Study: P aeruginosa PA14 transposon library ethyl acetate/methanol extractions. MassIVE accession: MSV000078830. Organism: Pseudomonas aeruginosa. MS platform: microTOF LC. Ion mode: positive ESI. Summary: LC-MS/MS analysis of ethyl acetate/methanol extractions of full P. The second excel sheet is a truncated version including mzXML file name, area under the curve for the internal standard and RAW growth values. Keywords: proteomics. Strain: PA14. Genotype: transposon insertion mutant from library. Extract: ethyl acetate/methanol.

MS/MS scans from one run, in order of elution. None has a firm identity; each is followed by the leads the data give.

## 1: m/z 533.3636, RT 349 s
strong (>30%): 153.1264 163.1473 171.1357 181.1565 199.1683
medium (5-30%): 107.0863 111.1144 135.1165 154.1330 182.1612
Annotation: Tentatively CCCCCCCCCC(CC(=O)OC(CCCCCCC)CC(=O)O)OC1OC(C)C(O)C(O)C1O or a related isomer (C28H52O9, [M+H]+). Confidence 0.52.
Ranked candidates for C28H52O9 [M+H]+: CCCCCCCCCC(CC(=O)OC(CCCCCCC)CC(=O)O)OC1OC(C)C(O)C(O)C1O: 0.26 | CCCCCCCCCC(CC(=O)O)OC(=O)CC(CCCCCCC)OC1OC(C)C(O)C(O)C1O: 0.18 | other: 0.56
Peak formulas, by exact mass: 199.1683 C12H23O2+ | 181.1565 C12H21O+ | 163.1473 C12H19+ | 153.1264 C10H17O+ | 135.1165 C10H15+ | 107.0863 C8H11+

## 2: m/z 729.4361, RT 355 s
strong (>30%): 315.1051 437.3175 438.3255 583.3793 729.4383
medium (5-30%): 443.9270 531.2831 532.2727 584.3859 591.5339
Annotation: C36H66NaO13+; most likely C36H66O13 as [M+Na]+. No structure assigned. Likely class: Fatty Acyls. A better scan would help confirm this. Confidence 0.84.
Ranked candidates for C36H66O13 [M+Na]+: CCCCCCCCCCCC(CC(=O)OC(CCCCCCC)CC(=O)O)OC1OC(C)C(O)C(O)C1OC1OC(C)C(O)C(O)C1O (in silico): 0.16 | other: 0.84
Peak formulas, by exact mass: 729.4383 C36H66NaO13+ precursor | 583.3793 C30H56NaO9+ loss of C6H10O4

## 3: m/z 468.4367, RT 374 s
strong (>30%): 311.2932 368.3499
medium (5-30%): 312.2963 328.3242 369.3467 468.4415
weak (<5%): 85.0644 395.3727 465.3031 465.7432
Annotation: Likely CCCCCCCCCCCCCCCCCC(=O)OCCN1C(C)(C)CC(O)CC1(C)C or a close isomer (C29H57NO3, [M+H]+). Likely class: Fatty Acyls. Confidence 0.72.
Ranked candidates for C29H57NO3 [M+H]+: CCCCCCCCCCCCCCCCCC(=O)OCCN1C(C)(C)CC(O)CC1(C)C: 0.72 | other: 0.28
Peak formulas, by exact mass: 468.4415 C29H58NO3+ precursor | 368.3499 C23H46NO2+ loss of C6H12O | 328.3242 C20H42NO2+ loss of C9H16O | 311.2932 C20H39O2+ loss of C9H19NO | 85.0644 C5H9O+

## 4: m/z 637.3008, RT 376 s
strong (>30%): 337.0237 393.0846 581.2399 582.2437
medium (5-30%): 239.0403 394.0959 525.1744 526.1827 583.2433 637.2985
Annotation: Ion formula probably C33H51O8P2+. Confidence 0.58.
Ranked candidates for C33H50O8P2 [M+H]+: CC(C)(C)c1ccc(OP2(=O)OCC3(CO2)COP(=O)(Oc2ccc(C(C)(C)C)cc2C(C)(C)C)OC3)c(C(C)(C)C)c1: 0.47 | other: 0.53
Peak formulas, by exact mass: 637.2985 C33H51O8P2+ precursor | 581.2399 C29H43O8P2+ loss of C4H8 | 525.1744 C25H35O8P2+ loss of C8H16 | 393.0846 C15H23O8P2+

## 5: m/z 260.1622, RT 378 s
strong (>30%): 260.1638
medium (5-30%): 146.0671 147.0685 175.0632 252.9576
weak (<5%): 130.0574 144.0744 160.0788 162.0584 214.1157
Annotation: Tentatively 2-heptyl-3-hydroxy-4(1H)-Quinolone, CCCCCCCc1nc2ccccc2c(O)c1O (C16H21NO2, [M+H]+).

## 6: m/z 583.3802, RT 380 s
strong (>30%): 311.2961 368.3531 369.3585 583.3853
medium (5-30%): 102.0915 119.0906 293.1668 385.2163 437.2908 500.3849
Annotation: The ion is C30H56NaO9+. A better scan would help confirm this.

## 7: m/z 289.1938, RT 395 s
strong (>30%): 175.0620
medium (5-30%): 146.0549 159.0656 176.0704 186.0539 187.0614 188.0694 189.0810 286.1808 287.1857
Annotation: C17H25N2O2+; most likely C17H24N2O2 as [M+H]+. No structure assigned. A better scan would help confirm this. Confidence 0.72.
Peak formulas, by exact mass: 188.0694 C11H10NO2+ loss of C6H15N | 176.0704 C10H10NO2+ loss of C7H15N

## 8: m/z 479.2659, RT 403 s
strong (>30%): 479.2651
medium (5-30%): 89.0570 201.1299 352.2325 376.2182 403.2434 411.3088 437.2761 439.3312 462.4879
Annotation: Ion formula probably C28H41NaO3P+. Another ion of the same compound would help confirm this.

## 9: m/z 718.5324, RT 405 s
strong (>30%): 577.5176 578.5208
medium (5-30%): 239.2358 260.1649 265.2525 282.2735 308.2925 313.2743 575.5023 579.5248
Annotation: C39H77NO8P+; most likely C39H76NO8P as [M+H]+. No structure assigned. Likely class: Glycerophospholipids. Confidence 0.97.
Peak formulas, by exact mass: 577.5176 C37H69O4+ loss of C2H8NO4P | 575.5023 C37H67O4+ loss of C2H10NO4P | 313.2743 C19H37O3+ | 308.2925 C20H38NO+ | 265.2525 C18H33O+ | 260.1649 C16H22NO2+ | 239.2358 C16H31O+

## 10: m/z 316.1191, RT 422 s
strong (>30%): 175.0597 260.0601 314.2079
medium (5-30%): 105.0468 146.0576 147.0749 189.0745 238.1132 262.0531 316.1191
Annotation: Ion formula probably C17H19ClN3O+. A better scan would help confirm this.

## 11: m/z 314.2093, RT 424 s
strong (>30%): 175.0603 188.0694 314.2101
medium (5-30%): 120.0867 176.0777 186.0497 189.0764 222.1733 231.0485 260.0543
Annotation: Ion formula probably C20H28NO2+. A better scan would help confirm this.

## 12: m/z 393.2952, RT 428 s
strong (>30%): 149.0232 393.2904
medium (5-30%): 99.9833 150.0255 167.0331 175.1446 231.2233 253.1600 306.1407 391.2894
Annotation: C22H42NaO4+; most likely C22H42O4 as [M+Na]+. No structure assigned.

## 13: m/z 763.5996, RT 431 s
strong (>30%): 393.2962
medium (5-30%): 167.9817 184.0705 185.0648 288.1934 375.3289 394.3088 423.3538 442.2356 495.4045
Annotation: Ion formula probably C41H84N2O8P+.

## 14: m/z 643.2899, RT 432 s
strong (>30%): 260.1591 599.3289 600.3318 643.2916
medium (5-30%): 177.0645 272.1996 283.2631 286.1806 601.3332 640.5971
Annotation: Ion formula probably C33H50NaO7P2+. Another ion of the same compound would help confirm this. Much of the strong signal is not assigned to this ion.

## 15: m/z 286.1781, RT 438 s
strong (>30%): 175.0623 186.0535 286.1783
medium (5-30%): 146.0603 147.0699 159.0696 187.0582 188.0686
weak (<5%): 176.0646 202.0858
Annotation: Probably not a sample metabolite as such: calcium adduct ion, CaC15H29NNa+. Confidence 0.79.
